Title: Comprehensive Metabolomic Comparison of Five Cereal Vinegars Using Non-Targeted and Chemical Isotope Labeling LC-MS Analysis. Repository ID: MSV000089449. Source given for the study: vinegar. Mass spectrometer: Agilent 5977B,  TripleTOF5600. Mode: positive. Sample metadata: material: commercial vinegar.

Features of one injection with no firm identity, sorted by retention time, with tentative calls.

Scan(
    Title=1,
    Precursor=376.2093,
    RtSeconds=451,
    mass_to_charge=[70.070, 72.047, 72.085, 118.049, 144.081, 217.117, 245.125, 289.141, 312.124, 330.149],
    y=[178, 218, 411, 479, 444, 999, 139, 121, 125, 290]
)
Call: Fragments with one fitting formula: 144.081 C10H10N+, 118.049 C4H8NO3+.

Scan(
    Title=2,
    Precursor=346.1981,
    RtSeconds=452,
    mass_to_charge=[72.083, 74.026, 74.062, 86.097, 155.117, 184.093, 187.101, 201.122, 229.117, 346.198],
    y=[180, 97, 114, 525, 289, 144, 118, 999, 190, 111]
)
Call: Ion formula C15H28N3O6+; adduct and structure open. This scan alone may not settle the call.

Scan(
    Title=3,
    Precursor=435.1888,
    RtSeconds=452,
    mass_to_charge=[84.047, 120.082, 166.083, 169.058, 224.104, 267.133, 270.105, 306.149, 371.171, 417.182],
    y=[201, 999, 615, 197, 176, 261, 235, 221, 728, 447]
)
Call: Losses from the precursor: C5H7NO3 to 306.149. Fragments with one fitting formula: 120.082 C8H10N+.

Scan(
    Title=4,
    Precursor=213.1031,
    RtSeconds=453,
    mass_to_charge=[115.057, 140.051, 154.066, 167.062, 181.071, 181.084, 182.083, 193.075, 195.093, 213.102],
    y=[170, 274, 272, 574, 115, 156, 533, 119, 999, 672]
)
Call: Ion formula C13H13N2O+; adduct and structure open. This scan alone may not settle the call.

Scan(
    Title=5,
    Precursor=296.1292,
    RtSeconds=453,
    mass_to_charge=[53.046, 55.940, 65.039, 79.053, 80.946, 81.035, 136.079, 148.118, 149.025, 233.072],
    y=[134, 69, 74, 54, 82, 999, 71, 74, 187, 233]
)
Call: Tentative composition C18H18NO3+. This scan alone may not settle the call. Much of the strong signal is not assigned to this ion.

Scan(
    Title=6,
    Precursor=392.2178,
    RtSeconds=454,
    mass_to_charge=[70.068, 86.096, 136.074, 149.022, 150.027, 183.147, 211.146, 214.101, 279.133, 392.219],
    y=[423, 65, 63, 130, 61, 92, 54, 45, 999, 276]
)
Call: Tentatively Ile-Pro-Tyr, CCC(C)C(N)C(=O)N1CCCC1C(=O)NC(Cc1ccc(O)cc1)C(=O)O or a related isomer (C20H29N3O5, [M+H]+). (p = 0.52).
Fragment ions: 86.096 C5H12N+; 211.146 C11H19N2O2+; 279.133 C14H19N2O4+; 392.219 precursor
Possible structures for C20H29N3O5 [M+H]+ (probability): Ile-Pro-Tyr, CCC(C)C(N)C(=O)N1CCCC1C(=O)NC(Cc1ccc(O)cc1)C(=O)O, p=0.08; Leu-Pro-Tyr, CC(C)CC(N)C(=O)N1CCCC1C(=O)NC(Cc1ccc(O)cc1)C(=O)O, p=0.06; not listed, p=0.86

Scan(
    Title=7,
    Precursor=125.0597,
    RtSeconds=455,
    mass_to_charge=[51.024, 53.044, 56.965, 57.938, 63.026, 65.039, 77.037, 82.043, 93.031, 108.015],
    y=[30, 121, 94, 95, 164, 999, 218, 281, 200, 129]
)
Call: Formula candidates: C7H9O2+, score 0.56. The first would be C7H8O2 as [M+H]+. Losses from the precursor: C2H4O2 to 65.039. Fragments with one fitting formula: 65.039 C5H5+.

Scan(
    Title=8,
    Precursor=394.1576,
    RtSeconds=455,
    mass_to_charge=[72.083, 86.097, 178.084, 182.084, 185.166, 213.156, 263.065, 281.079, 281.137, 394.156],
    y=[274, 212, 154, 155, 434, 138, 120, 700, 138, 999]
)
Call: Fragments with one fitting formula: 86.097 C5H12N+.

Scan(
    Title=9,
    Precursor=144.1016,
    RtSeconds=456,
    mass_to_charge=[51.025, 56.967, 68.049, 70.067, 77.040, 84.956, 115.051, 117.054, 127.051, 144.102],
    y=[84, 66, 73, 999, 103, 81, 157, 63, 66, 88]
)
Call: Tentative composition C7H14NO2+. The call may need more than this one scan. Much of the strong signal is not assigned to this ion.

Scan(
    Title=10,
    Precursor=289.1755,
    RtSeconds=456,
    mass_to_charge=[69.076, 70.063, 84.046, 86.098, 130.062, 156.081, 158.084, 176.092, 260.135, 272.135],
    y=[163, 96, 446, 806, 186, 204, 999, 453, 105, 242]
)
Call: Tentative composition C13H25N2O5+. The call may need more than this one scan. (p = 0.70).
Fragment ions: 156.081 C11H10N+; 158.084 C10H10N2+•; 176.092 C7H14NO4+

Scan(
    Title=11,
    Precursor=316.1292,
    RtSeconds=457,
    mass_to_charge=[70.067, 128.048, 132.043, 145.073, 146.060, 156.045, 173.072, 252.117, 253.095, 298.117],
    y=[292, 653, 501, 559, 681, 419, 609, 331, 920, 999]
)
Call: C16H18N3O4+; most likely C16H17N3O4 as [M+H]+. No structure assigned.

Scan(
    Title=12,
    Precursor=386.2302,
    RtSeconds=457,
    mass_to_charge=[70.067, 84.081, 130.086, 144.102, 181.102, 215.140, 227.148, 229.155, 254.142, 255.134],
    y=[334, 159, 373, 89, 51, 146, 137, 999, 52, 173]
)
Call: C18H32N3O6+; most likely C18H31N3O6 as [M+H]+. No structure assigned. (p = 0.74).
Fragment ions: 84.081 C5H10N+; 130.086 C6H12NO2+; 144.102 C7H14NO2+; 181.102 C14H13+; 215.140 C10H19N2O3+; 229.155 C11H21N2O3+; 255.134 C12H19N2O4+

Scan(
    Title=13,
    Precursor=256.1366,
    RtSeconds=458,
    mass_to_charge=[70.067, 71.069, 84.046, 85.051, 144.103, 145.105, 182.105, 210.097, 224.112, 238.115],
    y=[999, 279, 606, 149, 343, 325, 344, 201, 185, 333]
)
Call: Losses from the precursor: CH4O to 224.112. Fragments with one fitting formula: 144.103 C7H14NO2+.

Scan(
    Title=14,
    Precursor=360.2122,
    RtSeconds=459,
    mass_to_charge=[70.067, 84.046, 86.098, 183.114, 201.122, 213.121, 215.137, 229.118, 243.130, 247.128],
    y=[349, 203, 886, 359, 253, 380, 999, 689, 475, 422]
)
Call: Ion formula C16H30N3O6+; adduct and structure open. (p = 1.00).
Fragment ions: 84.046 C4H6NO+; 86.098 C5H12N+; 183.114 C9H15N2O2+; 229.118 C10H17N2O4+; 247.128 C10H19N2O5+

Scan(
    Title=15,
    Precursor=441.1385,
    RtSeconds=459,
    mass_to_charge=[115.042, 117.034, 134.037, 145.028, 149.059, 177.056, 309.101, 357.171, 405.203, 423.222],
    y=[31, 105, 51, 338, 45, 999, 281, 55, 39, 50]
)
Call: C20H25O11+; most likely C20H26O12 as [M+H-H2O]+. No structure assigned. (p = 0.76).
Fragment ions: 117.034 C8H5O+; 145.028 C9H5O2+; 149.059 C9H9O2+; 177.056 C10H9O3+
Possible structures for C20H26O12 [M+H-H2O]+ (probability): COc1cc(C=CC(=O)OCC2OC(OCC3OC(O)C(O)C3O)C(O)C2O)ccc1O, p=0.05; COc1cc(C=CC(=O)OCC2OC(OC3C(O)OCC(O)C3O)C(O)C2O)ccc1O, p=0.04; 2'-(E)-Feruloyl-3-(arabinosylxylose), COc1cc(C=CC(=O)OC2C(OC3C(O)COC(O)C3O)OC(CO)C2O)ccc1O, p=0.04; not listed, p=0.87

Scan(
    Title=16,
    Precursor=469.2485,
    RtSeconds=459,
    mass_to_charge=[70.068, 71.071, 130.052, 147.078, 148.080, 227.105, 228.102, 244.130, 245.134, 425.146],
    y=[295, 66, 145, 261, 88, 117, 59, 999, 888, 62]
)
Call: C21H34N5O7+; most likely C21H33N5O7 as [M+H]+. No structure assigned. What was isolated is the M+1 isotope of that ion. (p = 0.76)

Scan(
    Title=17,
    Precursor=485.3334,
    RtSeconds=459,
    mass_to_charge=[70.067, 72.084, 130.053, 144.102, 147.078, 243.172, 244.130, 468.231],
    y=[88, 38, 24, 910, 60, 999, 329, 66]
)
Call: Tentatively CCOC(=O)C1CCCN1C(=O)C(N)C(C)C or a related isomer (C12H22N2O3, [2M+H]+). Another ion of the same compound would help confirm this. (p = 0.54).
Fragment ions: 144.102 C7H14NO2+; 147.078 C5H11N2O3+; 243.172 C12H23N2O3+; 244.130 C10H18N3O4+

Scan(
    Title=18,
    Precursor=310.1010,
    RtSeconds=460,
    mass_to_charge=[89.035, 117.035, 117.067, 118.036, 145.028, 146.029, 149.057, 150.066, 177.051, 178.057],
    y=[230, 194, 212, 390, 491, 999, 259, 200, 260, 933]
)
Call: Tentative composition C15H17O7+. What was isolated is the M+1 isotope of that ion.

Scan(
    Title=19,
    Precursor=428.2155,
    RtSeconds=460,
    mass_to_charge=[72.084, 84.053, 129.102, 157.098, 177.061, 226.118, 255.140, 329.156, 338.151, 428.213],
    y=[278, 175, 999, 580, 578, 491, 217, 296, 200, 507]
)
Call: No annotation.

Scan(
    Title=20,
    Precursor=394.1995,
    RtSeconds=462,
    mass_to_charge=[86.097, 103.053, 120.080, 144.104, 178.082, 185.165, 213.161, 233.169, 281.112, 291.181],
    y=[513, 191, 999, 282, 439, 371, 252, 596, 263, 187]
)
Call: Fragments with one fitting formula: 86.097 C5H12N+.

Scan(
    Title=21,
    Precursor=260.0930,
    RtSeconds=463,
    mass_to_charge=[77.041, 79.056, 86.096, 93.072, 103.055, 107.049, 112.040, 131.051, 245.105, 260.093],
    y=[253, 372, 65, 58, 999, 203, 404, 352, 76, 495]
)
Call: Tentative composition C14H14NO4+. (p = 0.54).
Fragment ions: 79.056 C6H7+; 103.055 C8H7+; 107.049 C7H7O+; 112.040 C5H6NO2+; 131.051 C9H7O+; 260.093 precursor

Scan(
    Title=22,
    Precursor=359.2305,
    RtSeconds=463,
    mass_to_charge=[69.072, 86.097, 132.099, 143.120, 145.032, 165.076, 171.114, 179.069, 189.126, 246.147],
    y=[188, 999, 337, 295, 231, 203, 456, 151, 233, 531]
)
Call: Tentative composition C16H31N4O5+. The call may need more than this one scan. (p = 0.75).
Fragment ions: 86.097 C5H12N+; 165.076 C6H13O5+; 171.114 C8H15N2O2+; 179.069 C8H9N3O2+•; 189.126 C11H15N3+•
Possible structures for C16H30N4O5 [M+H]+ (probability): Gln-Val-Leu, CC(C)CC(NC(=O)C(NC(=O)C(N)CCC(N)=O)C(C)C)C(=O)O, p=0.12; not listed, p=0.88

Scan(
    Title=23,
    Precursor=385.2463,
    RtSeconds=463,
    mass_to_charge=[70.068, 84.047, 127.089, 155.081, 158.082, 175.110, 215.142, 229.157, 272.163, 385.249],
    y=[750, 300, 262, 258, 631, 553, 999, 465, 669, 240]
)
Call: Tentative composition C18H33N4O5+. The call may need more than this one scan.

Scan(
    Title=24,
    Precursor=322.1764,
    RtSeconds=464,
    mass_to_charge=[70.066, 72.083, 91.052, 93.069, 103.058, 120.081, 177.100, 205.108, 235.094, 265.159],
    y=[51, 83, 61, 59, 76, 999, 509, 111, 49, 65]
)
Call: Fragments with one fitting formula: 120.081 C8H10N+, 70.066 C4H8N+.

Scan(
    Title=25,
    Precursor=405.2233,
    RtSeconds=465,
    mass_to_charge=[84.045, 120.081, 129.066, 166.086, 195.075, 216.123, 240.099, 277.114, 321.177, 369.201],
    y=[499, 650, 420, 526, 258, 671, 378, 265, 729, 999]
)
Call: Formula candidates: C18H33N2O8+, score 0.63. The first would be C18H32N2O8 as [M+H]+. If C18H33N2O8+: assigned ions: 369.201 C18H29N2O6+, 216.123 C10H18NO4+, 166.086 C9H12NO2+, 129.066 C5H9N2O2+, 120.081 C8H10N+, 84.045 C4H6NO+.

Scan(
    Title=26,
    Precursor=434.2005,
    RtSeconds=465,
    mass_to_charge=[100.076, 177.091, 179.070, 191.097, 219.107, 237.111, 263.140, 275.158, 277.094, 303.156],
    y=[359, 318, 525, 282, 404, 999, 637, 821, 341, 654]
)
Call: Tentative composition C19H32NO10+. This scan alone may not settle the call.

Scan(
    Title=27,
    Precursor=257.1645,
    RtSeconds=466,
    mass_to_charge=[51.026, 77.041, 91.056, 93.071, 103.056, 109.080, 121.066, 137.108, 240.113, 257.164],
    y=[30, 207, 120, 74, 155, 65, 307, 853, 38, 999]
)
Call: Formula candidates: C16H21N2O+, score 0.66. The first would be C16H20N2O as [M+H]+. If C16H21N2O+: assigned ions: 137.108 C8H13N2+, 121.066 C8H9O+, 103.056 C8H7+, 93.071 C7H9+.

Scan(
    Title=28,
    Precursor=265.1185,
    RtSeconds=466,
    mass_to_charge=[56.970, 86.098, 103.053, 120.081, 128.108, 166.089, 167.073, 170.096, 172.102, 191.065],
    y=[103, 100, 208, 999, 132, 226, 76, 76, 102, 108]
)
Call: Tentative composition C13H17N2O4+. (p = 0.63).
Fragment ions: 120.081 C8H10N+; 128.108 C7H14NO+; 170.096 C12H12N+ (CH5NO4 lost)
Possible structures for C13H16N2O4 [M+H]+ (probability): 2-[(2-acetamidoacetyl)amino]-3-phenylpropanoic acid, CC(=O)NCC(=O)NC(Cc1ccccc1)C(=O)O, p=0.17; 2-[(4-amino-4-oxobutanoyl)amino]-3-phenylpropanoic acid, NC(=O)CCC(=O)NC(Cc1ccccc1)C(=O)O (in silico), p=0.03; not listed, p=0.80

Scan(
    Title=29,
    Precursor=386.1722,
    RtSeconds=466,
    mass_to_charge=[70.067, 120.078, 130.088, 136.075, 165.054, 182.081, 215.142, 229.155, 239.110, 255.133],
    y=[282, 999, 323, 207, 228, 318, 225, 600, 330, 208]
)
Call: Unknown.

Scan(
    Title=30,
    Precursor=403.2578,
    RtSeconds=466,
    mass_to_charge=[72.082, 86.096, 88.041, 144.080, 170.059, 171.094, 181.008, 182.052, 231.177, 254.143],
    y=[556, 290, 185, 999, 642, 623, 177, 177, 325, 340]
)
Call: Fragments with one fitting formula: 88.041 C3H6NO2+, 86.096 C5H12N+.

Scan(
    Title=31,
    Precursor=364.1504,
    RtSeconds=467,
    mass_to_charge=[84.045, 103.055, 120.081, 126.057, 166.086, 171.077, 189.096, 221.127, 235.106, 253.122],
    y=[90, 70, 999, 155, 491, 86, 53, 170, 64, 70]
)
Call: Ion formula C17H22N3O6+; adduct and structure open. (p = 0.97).
Fragment ions: 84.045 C4H6NO+; 103.055 C8H7+; 120.081 C8H10N+; 166.086 C9H12NO2+; 171.077 C7H11N2O3+
Possible structures for C17H23N3O7 [M+H-H2O]+ (probability): Glu-Ser-Phe, NC(CCC(=O)O)C(=O)NC(CO)C(=O)NC(Cc1ccccc1)C(=O)O, p=0.30; not listed, p=0.70

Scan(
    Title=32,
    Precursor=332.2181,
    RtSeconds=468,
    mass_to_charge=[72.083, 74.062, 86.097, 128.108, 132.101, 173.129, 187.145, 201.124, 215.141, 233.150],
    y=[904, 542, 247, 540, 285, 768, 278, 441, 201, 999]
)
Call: C15H30N3O5+; most likely C15H29N3O5 as [M+H]+. No structure assigned. (p = 0.97).
Fragment ions: 86.097 C5H12N+; 128.108 C7H14NO+; 173.129 C8H17N2O2+; 187.145 C9H19N2O2+; 201.124 C9H17N2O3+; 215.141 C10H19N2O3+; 233.150 C10H21N2O4+ (C5H9NO lost)
Possible structures for C15H29N3O5 [M+H]+ (probability): Val-Thr-Leu, CC(C)CC(NC(=O)C(NC(=O)C(N)C(C)C)C(C)O)C(=O)O, p=0.16; Val-Thr-Ile, CCC(C)C(NC(=O)C(NC(=O)C(N)C(C)C)C(C)O)C(=O)O, p=0.06; not listed, p=0.78

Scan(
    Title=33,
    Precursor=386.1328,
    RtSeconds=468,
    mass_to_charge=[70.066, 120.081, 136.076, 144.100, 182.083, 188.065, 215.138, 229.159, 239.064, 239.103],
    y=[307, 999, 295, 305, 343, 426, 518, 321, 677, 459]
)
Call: Fragments with one fitting formula: 120.081 C8H10N+, 70.066 C4H8N+.

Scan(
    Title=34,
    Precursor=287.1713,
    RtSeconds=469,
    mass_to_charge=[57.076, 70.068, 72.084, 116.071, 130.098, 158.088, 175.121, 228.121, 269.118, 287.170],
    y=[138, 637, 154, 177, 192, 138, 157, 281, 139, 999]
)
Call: Fragments with one fitting formula: 116.071 C5H10NO2+.
